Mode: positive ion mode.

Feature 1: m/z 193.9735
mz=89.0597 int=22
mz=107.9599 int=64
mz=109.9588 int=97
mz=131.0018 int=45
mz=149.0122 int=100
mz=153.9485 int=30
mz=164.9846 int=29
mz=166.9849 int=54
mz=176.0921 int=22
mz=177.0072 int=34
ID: No confident match or formula. It comes off at 14 s.

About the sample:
This injection: blank injection
